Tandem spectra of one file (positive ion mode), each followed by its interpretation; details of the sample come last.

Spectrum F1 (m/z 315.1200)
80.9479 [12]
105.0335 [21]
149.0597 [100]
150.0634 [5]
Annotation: Tentative formulas, best first: C13H19N2O7+ 0.09. RT = 500 s

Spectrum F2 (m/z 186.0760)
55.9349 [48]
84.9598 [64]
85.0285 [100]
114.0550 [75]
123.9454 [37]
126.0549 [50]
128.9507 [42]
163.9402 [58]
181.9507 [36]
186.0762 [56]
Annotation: The ion is C8H12NO4+. A better scan would help confirm this. Some main peaks are unassigned, so the spectrum may be mixed. RT = 427 s

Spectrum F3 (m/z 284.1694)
73.0286 [53] [C3H5O2+]
80.9480 [71]
89.0597 [100] [C4H9O2+]
90.9767 [26]
133.0859 [60]
177.1124 [9] [C8H17O4+]
184.8888 [25]
216.9228 [7]
239.1489 [53] [C10H23O6+ (CH3NO lost)]
267.1441 [7] [C11H23O7+ (NH3 lost)]
Annotation: C11H26NO7+; most likely C11H22O7 as [M+NH4]+. No structure assigned. RT = 166 s.
Chance of each structure for C11H22O7 [M+NH4]+: O=COCCOCCOCCOCCOCCO (in silico) (18%); something else (82%)

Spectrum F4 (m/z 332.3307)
58.0656 [19] [C3H8N+]
80.9480 [6]
91.0542 [49] [C7H7+]
149.0598 [23]
150.0633 [3]
240.2684 [27] [C16H34N+ (C7H8 lost)]
332.3306 [100] [C23H42N+ precursor]
Annotation: [M]+ of C23H42N; probably Benzyl-dimethyl-tetradecylammonium, CCCCCCCCCCCCCC[N+](C)(C)Cc1ccccc1 or a near isomer. A better scan would help confirm this. RT = 539 s.
Chance of each structure for C23H42N [M]+: Benzyl-dimethyl-tetradecylammonium, CCCCCCCCCCCCCC[N+](C)(C)Cc1ccccc1 (90%); something else (10%)

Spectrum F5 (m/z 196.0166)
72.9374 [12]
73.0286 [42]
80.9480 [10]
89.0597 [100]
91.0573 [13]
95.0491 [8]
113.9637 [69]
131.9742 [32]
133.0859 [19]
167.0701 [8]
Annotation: Reads as metal adduct ion. RT = 127 s

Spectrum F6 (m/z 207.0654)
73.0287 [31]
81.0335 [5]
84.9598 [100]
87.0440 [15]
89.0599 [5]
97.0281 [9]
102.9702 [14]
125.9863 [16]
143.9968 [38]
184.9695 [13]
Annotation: The ion is C11H11O4+. A better scan would help confirm this. Some main peaks are unassigned, so the spectrum may be mixed. RT = 408 s

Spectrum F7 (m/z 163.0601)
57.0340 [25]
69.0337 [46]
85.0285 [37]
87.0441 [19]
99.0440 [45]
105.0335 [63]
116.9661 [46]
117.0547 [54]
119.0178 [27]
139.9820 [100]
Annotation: The ion is C6H11O5+. RT = 452 s

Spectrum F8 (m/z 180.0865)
56.9652 [29]
73.0287 [100] [C3H5O2+]
85.0285 [35] [C4H5O2+ (C2H9NO3 lost)]
89.0597 [12] [C4H9O2+ (C2H5NO3 lost)]
97.9914 [13]
111.9683 [43]
121.0649 [16]
127.0390 [25] [C6H7O3+ (2 H2O + NH3 lost)]
129.9788 [19]
145.0498 [10] [C6H9O4+ (H2O + NH3 lost)]
Annotation: C6H14NO5+; most likely C6H10O5 as [M+NH4]+. No structure assigned. RT = 398 s

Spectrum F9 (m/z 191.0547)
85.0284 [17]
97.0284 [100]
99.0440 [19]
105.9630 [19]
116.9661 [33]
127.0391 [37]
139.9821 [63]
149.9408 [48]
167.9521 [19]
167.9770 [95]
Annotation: The ion is C7H11O6+. Some main peaks are unassigned, so the spectrum may be mixed. RT = 401 s

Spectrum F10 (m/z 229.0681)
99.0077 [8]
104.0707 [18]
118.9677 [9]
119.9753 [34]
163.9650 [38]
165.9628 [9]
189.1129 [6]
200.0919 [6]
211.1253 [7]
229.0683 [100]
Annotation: No confident match or formula. RT = 539 s

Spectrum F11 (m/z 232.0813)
84.0446 [100] [C4H6NO+]
96.0444 [39] [C5H6NO+]
114.0551 [40] [C5H8NO2+]
120.9490 [33]
123.9724 [53]
126.0551 [61] [C6H8NO2+]
149.0711 [32]
167.9624 [61]
190.0974 [37]
232.0834 [47] [C9H14NO6+ precursor]
Annotation: Tentative composition C9H14NO6+. The call may need more than this one scan. RT = 178 s

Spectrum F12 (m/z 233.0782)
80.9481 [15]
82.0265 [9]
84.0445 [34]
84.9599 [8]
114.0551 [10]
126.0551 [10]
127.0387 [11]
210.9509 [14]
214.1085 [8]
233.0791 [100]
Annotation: The ion is C11H14NaO4+. Another ion of the same compound would help confirm this. RT = 83 s

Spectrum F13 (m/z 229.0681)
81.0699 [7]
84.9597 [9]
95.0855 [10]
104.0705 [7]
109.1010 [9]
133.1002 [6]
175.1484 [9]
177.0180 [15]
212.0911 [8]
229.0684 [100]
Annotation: Tentative composition C14H13OS+. The call may need more than this one scan. RT = 485 s

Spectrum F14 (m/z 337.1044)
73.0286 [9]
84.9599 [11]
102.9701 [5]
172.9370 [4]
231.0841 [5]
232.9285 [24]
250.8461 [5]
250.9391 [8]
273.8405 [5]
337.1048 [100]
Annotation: The ion is C18H18NaO5+. Another ion of the same compound would help confirm this. RT = 376 s

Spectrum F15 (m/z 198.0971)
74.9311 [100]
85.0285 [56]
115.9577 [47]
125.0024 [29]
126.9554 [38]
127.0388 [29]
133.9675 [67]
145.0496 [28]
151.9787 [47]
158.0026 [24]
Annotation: The ion is C6H16NO6+. Some main peaks are unassigned, so the spectrum may be mixed. RT = 250 s

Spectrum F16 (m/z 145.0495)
69.0338 [19] [C4H5O+ (C2H4O3 lost)]
71.0494 [24] [C4H7O+ (C2H2O3 lost)]
84.9598 [52]
85.0285 [26] [C4H5O2+ (C2H4O2 lost)]
97.0284 [23] [C5H5O2+ (CH4O2 lost)]
99.0441 [86] [C5H7O2+ (CH2O2 lost)]
121.9662 [22]
122.0192 [100]
127.0390 [28] [C6H7O3+ (H2O lost)]
145.0496 [25] [C6H9O4+ precursor]
Annotation: Tentative composition C6H9O4+. RT = 457 s

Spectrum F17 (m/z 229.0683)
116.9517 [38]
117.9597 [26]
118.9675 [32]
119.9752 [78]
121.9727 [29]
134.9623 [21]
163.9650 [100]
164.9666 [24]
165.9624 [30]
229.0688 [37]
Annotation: Reads as inorganic or metal-containing ion. RT = 178 s

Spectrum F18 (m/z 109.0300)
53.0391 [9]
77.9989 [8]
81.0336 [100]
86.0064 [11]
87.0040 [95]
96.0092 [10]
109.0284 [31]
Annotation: C6H5O2+; most likely C6H4O2 as [M+H]+. No structure assigned. RT = 409 s

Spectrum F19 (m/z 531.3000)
59.9939 [5]
65.0122 [6]
71.9270 [6]
73.0286 [100] [C3H5O2+]
80.9482 [9]
89.0597 [79] [C4H9O2+]
133.0859 [34]
336.0539 [7]
359.1753 [7]
377.8025 [7]
Annotation: Tentative composition C23H47O13+. RT = 427 s.
Chance of each structure for C23H46O13 [M+H]+: O=C(O)CCOCCOCCOCCOCCOCCOCCOCCOCCOCCOCCO (11%); O=COCCOCCOCCOCCOCCOCCOCCOCCOCCOCCOCCO (in silico) (7%); COC(=O)COCCOCCOCCOCCOCCOCCOCCOCCOCCOCCO (6%); something else (76%)

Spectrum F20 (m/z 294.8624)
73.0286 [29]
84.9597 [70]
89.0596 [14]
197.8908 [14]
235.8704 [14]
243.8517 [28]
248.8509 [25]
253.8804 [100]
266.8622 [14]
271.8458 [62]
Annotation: Reads as inorganic or metal-containing ion. RT = 382 s

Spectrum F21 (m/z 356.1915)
71.0607 [12]
72.0446 [3]
73.0287 [100] [C3H5O2+]
87.0441 [8] [C4H7O2+]
89.0597 [66] [C4H9O2+]
133.0859 [46]
177.1124 [13] [C8H17O4+]
205.1078 [4]
283.1749 [37] [C12H27O7+ (C2H3NO2 lost)]
Annotation: C14H30NO9+; most likely C14H26O9 as [M+NH4]+. No structure assigned. RT = 160 s.
Chance of each structure for C14H26O9 [M+NH4]+: O=C(O)CCOCCOCCOCCOCCOCCC(=O)O (18%); O=COCCOCCOCCOCCOCCOCCOC=O (in silico) (6%); something else (76%)

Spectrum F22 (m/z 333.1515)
58.0655 [5]
69.0703 [1]
80.9480 [11]
91.0543 [12] [C7H7+]
105.0337 [2] [C7H5O+]
149.0597 [34] [C9H9O2+]
150.0630 [2]
240.2685 [2]
333.1517 [100] [C13H26NaO8+ precursor]
Annotation: Tentatively O=COCCOCCOCCOCCOCCOCCO (C13H26O8, [M+Na]+). Another ion of the same compound would help confirm this. RT = 138 s

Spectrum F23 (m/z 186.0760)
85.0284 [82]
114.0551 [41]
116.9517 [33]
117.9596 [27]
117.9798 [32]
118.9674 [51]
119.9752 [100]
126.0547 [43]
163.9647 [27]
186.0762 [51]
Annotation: Losses from the precursor: C2H4O2 to 126.0547. Small ions: 114.0551 C5H8NO2+, 85.0284 C4H5O2+. RT = 318 s

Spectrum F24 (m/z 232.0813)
84.0444 [100] [C4H6NO+]
96.0446 [55] [C5H6NO+]
114.0553 [48] [C5H8NO2+]
126.0549 [99] [C6H8NO2+]
127.0392 [37] [C6H7O3+]
149.0714 [36]
150.0554 [42] [C8H8NO2+ (CH6O4 lost)]
168.0661 [39] [C8H10NO3+ (CH2O2 + H2O lost)]
190.0978 [62]
232.0821 [59] [C9H14NO6+ precursor]
Annotation: Tentative composition C9H14NO6+. The call may need more than this one scan. RT = 131 s

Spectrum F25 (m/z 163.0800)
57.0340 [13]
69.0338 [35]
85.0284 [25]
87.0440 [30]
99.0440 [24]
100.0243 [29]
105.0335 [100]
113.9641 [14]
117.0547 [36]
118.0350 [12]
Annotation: Small ions: 87.0440 C4H7O2+, 57.0340 C3H5O+. RT = 111 s

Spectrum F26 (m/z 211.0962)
80.9480 [13]
84.9598 [48]
87.0440 [63] [C4H7O2+]
89.0597 [14] [C4H9O2+]
99.0441 [9] [C5H7O2+]
105.0335 [63] [C7H5O+]
149.0599 [100] [C9H9O2+ (C2H6O2 lost)]
175.0967 [28]
182.9965 [23]
201.0072 [18]
Annotation: [M+H]+ of C11H14O4; a weak lead is 2-(2-Hydroxyethoxy)ethyl benzoate, O=C(OCCOCCO)c1ccccc1 or something close to it. Class: Benzene and substituted derivatives. RT = 415 s.
Chance of each structure for C11H14O4 [M+H]+: 2-(2-Hydroxyethoxy)ethyl benzoate, O=C(OCCOCCO)c1ccccc1 (42%); something else (58%)

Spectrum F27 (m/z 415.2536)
73.0287 [11] [C3H5O2+]
87.0440 [6] [C4H7O2+]
89.0597 [100] [C4H9O2+ from *CCOCCO]
133.0859 [55]
177.1121 [11] [C8H17O4+ from *CCOCCOCCOCCO]
Annotation: [M+H]+ of C18H38O10, probably Nonaethylene glycol, OCCOCCOCCOCCOCCOCCOCCOCCOCCO. RT = 465 s.
Chance of each structure for C18H38O10 [M+H]+: Nonaethylene glycol, OCCOCCOCCOCCOCCOCCOCCOCCOCCO (72%); something else (28%)

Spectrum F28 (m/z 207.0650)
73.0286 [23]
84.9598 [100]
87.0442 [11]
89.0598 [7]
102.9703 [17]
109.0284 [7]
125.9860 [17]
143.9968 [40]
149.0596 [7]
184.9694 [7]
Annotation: The ion is C11H11O4+. A better scan would help confirm this. Some main peaks are unassigned, so the spectrum may be mixed. RT = 233 s

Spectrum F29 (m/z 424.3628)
57.0703 [30] [C4H9+]
71.0858 [25] [C5H11+]
80.9479 [54]
82.9451 [22]
85.1014 [11] [C6H13+]
89.0597 [100]
133.0858 [61]
239.1488 [21] [C10H23O6+]
365.1031 [11]
407.3379 [6] [C22H47O6+ (NH3 lost)]
Annotation: [M+NH4]+ of C22H46O6; probably Laureth-5, CCCCCCCCCCCCOCCOCCOCCOCCOCCO or a near isomer. RT = 328 s.
Chance of each structure for C22H46O6 [M+NH4]+: Laureth-5, CCCCCCCCCCCCOCCOCCOCCOCCOCCO (33%); CCCCCC(C)CCCCCOCCOCCOCCOCCOCCO (7%); CCCCCCCCC(C)CCOCCOCCOCCOCCOCCO (6%); CCCCCCC(C)CCCCOCCOCCOCCOCCOCCO (3%); something else (51%)

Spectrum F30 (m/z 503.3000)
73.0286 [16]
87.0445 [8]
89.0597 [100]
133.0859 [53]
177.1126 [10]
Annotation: Tentative formulas, best first: C29H43O7+ 0.61. The first would be C29H42O7 as [M+H]+. Under C29H43O7+: fragments: 87.0445 C4H7O2+, 73.0286 C3H5O2+. RT = 407 s

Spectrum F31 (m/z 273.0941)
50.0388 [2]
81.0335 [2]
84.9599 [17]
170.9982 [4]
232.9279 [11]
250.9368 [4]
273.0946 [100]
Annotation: Reads as inorganic or metal-containing ion. RT = 10 s

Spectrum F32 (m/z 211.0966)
80.9480 [16]
84.9596 [18]
87.0441 [89] [C4H7O2+]
89.0597 [21] [C4H9O2+]
105.0335 [66] [C7H5O+]
133.0861 [10]
149.0597 [100] [C9H9O2+ (C2H6O2 lost)]
168.0768 [33]
175.0966 [41]
195.1228 [11]
Annotation: [M+H]+ of C11H14O4; a weak lead is 2-(2-Hydroxyethoxy)ethyl benzoate, O=C(OCCOCCO)c1ccccc1 or something close to it. RT = 250 s.
Chance of each structure for C11H14O4 [M+H]+: 2-(2-Hydroxyethoxy)ethyl benzoate, O=C(OCCOCCO)c1ccccc1 (40%); something else (60%)

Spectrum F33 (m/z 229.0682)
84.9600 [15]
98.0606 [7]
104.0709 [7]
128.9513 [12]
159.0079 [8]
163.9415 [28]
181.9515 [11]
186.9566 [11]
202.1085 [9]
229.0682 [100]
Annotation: Small ions: 98.0606 C5H8NO+. RT = 448 s

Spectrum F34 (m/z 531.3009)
73.0287 [100] [C3H5O2+]
80.9482 [13]
89.0597 [82] [C4H9O2+]
112.1482 [6]
133.0860 [46]
177.1133 [8] [C8H17O4+]
294.6944 [7]
328.0544 [7]
465.8293 [7]
Annotation: Tentative composition C23H47O13+. RT = 462 s.
Chance of each structure for C23H46O13 [M+H]+: O=C(O)CCOCCOCCOCCOCCOCCOCCOCCOCCOCCOCCO (11%); O=COCCOCCOCCOCCOCCOCCOCCOCCOCCOCCOCCO (in silico) (7%); COC(=O)COCCOCCOCCOCCOCCOCCOCCOCCOCCOCCO (6%); something else (76%)

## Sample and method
Acquired on: Q Exactive
Sample: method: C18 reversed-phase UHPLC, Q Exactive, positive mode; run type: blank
Project: EMP 500 Metabolomics
